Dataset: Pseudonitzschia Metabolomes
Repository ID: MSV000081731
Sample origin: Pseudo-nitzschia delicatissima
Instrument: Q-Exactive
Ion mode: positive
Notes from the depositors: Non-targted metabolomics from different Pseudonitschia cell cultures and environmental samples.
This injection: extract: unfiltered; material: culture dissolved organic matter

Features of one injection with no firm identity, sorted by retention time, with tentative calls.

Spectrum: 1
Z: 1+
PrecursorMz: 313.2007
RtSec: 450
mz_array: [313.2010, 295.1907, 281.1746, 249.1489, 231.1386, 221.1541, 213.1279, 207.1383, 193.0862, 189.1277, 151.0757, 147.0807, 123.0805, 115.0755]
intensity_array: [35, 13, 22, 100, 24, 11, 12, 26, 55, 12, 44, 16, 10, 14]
Mass differences fit H2O to 295.1907, CH4O to 281.1746. Likely formula C17H28O5 ([M+H]+, ion C17H29O5+). Confidence 0.83.
Ranked candidates for C17H28O5 [M+H]+: Arteether, CCOC1OC2OC3(C)CCC4C(C)CCC(C1C)C24OO3: 0.11; methyl 9-(2-methoxy-3,4-dimethyl-5-oxofuran-2-yl)nonanoate, COC(=O)CCCCCCCCC1(OC)OC(=O)C(C)=C1C: 0.10; not listed: 0.79

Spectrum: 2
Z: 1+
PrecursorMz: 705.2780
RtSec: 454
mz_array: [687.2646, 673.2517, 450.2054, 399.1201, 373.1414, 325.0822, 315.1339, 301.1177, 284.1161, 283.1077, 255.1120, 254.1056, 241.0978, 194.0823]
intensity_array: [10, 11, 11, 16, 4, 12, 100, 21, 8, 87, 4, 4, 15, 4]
Mass differences fit CH4O to 673.2517. Likely formula C36H40N4O11 ([M+H]+, ion C36H41N4O11+). Confidence 0.84.

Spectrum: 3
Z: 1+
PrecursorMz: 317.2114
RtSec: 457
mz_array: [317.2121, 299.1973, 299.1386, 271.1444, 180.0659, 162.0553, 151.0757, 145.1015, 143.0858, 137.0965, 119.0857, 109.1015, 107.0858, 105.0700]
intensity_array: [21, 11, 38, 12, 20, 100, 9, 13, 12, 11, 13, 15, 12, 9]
The ion is C20H29O3+. Much of the strong signal is not assigned to this ion.

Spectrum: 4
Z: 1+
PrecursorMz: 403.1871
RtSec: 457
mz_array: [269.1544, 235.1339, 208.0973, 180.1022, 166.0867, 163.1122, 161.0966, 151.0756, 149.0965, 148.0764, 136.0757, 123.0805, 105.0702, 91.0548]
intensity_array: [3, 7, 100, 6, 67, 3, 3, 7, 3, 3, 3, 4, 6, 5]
Fragment formulas: 208.0973 C11H14NO3+, 166.0867 C9H12NO2+. Likely formula C21H26N2O6 ([M+H]+, ion C21H27N2O6+). Confidence 0.74.
Ranked candidates for C21H26N2O6 [M+H]+: COC(=O)CCc1c(Cc2[nH]c(C=O)c(C)c2CCC(=O)OC)[nH]c(C=O)c1C: 0.43; COC(=O)CCc1c(C=O)[nH]c(Cc2[nH]c(C=O)c(C)c2CCC(=O)OC)c1C (in silico): 0.03; not listed: 0.54

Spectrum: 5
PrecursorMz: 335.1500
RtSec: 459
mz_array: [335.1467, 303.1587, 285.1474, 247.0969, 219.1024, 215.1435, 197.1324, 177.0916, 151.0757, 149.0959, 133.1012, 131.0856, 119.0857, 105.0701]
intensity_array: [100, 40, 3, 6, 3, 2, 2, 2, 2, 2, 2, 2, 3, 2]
Likely metal adduct ion. Confidence 0.52.

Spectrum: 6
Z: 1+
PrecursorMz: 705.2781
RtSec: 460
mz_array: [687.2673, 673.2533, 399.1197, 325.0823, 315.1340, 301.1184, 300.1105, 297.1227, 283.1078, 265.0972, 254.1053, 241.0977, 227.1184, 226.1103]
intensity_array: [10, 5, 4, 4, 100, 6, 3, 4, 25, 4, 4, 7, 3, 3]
Mass differences fit H2O to 687.2673. Likely formula C36H40N4O11 ([M+H]+, ion C36H41N4O11+). Confidence 0.86.

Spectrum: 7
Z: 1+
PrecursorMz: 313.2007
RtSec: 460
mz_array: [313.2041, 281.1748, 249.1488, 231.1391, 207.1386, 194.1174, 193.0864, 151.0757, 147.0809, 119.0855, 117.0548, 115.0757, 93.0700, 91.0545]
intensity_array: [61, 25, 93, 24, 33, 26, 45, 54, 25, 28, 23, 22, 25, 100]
Mass differences fit CH4O to 281.1748. Fragments with one fitting formula: 151.0757 C9H11O2+, 119.0855 C9H11+, 91.0545 C7H7+. Candidate ion formulas, none certain: C17H29O5+ (score 0.92, explains 89%). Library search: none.

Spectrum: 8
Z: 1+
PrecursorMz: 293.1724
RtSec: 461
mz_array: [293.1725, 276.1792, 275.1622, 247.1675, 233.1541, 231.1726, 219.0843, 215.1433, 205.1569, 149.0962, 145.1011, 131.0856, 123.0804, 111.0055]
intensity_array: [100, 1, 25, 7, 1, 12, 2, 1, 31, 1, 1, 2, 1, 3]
Mass differences fit H2O to 275.1622, CH2O2 to 247.1675. Likely formula C15H26O4 ([M+Na]+, ion C15H26NaO4+). Confidence 0.82.
